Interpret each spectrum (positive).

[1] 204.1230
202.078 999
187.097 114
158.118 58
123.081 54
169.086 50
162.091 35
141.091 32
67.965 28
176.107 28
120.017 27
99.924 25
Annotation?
Ion formula probably C9H18NO4+. Much of the strong signal is not assigned to this ion. Retention time: 3.7 min.

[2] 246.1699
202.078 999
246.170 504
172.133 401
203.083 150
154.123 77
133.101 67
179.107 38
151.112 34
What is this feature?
Ion formula probably C12H24NO4+. The call may need more than this one scan. Retention time: 3.7 min.

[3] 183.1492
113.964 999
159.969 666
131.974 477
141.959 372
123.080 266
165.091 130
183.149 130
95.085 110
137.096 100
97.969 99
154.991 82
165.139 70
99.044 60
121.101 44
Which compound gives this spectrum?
Ion formula probably C10H19N2O+. Much of the strong signal is not assigned to this ion. Retention time: 3.8 min.

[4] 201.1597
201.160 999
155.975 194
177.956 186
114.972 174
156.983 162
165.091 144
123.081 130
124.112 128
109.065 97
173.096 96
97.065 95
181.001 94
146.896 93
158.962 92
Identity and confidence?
Ion formula probably C10H21N2O2+. This ion alone may not settle the call. Retention time: 3.9 min.

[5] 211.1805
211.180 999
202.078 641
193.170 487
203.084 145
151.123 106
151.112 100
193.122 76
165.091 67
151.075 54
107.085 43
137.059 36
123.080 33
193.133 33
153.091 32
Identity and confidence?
The ion is C12H23N2O+. This ion alone may not settle the call. Retention time: 3.9 min.

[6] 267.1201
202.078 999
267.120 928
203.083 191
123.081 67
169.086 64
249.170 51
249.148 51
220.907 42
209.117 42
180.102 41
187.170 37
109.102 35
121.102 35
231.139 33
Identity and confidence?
Ion formula probably C12H20NaO5+. Retention time: 3.9 min.

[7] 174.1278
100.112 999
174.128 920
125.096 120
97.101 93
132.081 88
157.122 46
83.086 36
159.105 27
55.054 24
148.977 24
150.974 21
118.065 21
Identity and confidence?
The ion is C12H16N+. Retention time: 4.0 min.

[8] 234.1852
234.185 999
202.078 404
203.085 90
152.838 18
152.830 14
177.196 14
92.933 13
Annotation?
Ion formula probably C15H24NO+. Retention time: 4.0 min.

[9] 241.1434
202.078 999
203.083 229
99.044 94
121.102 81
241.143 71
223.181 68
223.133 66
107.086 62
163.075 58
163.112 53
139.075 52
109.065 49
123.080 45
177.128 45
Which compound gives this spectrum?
The ion is C13H21O4+. This ion alone may not settle the call. Much of the strong signal is not assigned to this ion. Retention time: 4.2 min.

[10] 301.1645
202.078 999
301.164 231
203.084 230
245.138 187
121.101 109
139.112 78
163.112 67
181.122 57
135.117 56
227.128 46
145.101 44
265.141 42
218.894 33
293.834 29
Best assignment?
Precursor loses C6H12O6 to 121.101. By mass alone: 163.112 C11H15O+, 139.112 C9H15O+, 135.117 C10H15+, 121.101 C9H13+. Retention time: 4.2 min.

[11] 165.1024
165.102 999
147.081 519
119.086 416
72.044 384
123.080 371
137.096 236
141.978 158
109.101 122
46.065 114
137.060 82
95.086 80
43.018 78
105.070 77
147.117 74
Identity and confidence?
Likely formula C9H12N2O ([M+H]+, ion C9H13N2O+). Retention time: 4.2 min.

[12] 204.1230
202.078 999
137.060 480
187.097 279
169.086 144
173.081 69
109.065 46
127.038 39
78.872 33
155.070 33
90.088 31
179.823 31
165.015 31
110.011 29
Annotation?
Ion formula probably C9H18NO4+. Retention time: 4.4 min.

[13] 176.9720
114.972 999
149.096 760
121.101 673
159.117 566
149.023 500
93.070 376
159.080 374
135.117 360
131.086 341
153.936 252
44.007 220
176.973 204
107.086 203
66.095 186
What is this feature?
Not annotated. Retention time: 4.5 min.

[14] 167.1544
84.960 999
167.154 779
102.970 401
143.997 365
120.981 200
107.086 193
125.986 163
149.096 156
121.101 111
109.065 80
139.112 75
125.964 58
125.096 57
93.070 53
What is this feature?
Likely inorganic or metal-containing ion. Retention time: 4.5 min.

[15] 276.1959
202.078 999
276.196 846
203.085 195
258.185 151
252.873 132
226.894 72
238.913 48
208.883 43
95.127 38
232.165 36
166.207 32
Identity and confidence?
Ion formula probably C17H26NO2+. Much of the strong signal is not assigned to this ion. Retention time: 4.6 min.

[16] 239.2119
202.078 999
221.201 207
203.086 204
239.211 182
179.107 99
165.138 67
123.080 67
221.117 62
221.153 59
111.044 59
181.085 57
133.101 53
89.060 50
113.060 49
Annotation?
Ion formula probably C14H27N2O+. The call may need more than this one scan. Much of the strong signal is not assigned to this ion. Retention time: 4.6 min.

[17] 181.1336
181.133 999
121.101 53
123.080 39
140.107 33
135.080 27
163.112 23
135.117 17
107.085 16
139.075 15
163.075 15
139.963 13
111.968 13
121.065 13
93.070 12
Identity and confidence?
Ion formula probably C10H17N2O+. Retention time: 4.7 min.
Peaks:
  181.133 = precursor
  140.107 = C8H14NO+
  135.080 = C9H11O+
  123.080 = C8H11O+
  121.101 = C9H13+
  121.065 = C8H9O+
  107.085 = C8H11+
  93.070 = C7H9+

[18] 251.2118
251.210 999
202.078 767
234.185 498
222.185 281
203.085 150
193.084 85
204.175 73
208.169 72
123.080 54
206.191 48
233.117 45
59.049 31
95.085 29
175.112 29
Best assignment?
Precursor loses NH3 to 234.185. By mass alone: 123.080 C8H11O+. Retention time: 4.7 min.

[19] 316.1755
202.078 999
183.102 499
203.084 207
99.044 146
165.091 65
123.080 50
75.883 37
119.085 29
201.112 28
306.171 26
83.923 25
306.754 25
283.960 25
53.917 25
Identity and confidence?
The ion is C15H26NO6+. This ion alone may not settle the call. Much of the strong signal is not assigned to this ion. Retention time: 4.8 min.

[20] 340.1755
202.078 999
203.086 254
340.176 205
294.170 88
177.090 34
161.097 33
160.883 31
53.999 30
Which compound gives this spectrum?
The ion is C17H26NO6+. A better scan would help confirm this. Much of the strong signal is not assigned to this ion. Retention time: 4.8 min.

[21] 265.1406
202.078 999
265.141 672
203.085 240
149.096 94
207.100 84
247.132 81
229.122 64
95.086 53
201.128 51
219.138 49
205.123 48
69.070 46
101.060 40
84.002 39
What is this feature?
By mass alone: 95.086 C7H11+. Retention time: 5.0 min.

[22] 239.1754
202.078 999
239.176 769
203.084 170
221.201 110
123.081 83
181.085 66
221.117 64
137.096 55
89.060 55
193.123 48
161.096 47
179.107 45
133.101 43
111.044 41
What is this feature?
By mass alone: 137.096 C9H13O+, 123.081 C8H11O+, 89.060 C4H9O2+. Retention time: 5.0 min.

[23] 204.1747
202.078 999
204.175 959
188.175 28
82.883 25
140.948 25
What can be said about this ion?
Ion formula probably C14H22N+. Retention time: 5.1 min.

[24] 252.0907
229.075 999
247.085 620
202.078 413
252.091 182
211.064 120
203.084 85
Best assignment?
Likely metal adduct ion. Retention time: 5.1 min.

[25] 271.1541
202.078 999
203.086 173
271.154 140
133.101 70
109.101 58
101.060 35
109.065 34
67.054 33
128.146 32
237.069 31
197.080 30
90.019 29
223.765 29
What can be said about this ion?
By mass alone: 133.101 C10H13+, 109.101 C8H13+. Retention time: 5.1 min.

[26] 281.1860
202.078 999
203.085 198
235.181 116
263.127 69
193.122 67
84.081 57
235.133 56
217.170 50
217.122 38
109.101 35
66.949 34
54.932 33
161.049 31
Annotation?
Ion formula probably C15H25N2O3+. This ion alone may not settle the call. Retention time: 5.1 min.

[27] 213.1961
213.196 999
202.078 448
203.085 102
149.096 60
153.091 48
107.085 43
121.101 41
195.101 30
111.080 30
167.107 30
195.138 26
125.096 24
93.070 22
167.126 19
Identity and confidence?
By mass alone: 125.096 C8H13O+, 111.080 C7H11O+. Retention time: 5.2 min.

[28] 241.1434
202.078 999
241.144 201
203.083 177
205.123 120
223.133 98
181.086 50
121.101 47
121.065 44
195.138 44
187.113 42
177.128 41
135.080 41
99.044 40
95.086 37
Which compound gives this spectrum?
The ion is C13H21O4+. Much of the strong signal is not assigned to this ion. Retention time: 5.2 min.

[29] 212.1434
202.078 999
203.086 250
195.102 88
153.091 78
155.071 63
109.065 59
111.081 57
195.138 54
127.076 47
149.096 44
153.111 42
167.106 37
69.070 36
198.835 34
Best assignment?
No confident match or formula. Retention time: 5.3 min.

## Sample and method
Listed for the study as a whole: Synechococcus, environmental samples
Acquired on: Orbitrap Exploris 480
Method: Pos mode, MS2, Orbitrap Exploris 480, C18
Material: algal extract only
Dataset: DOM Interlab Ring Trial LCMS - Lab 26
Accession: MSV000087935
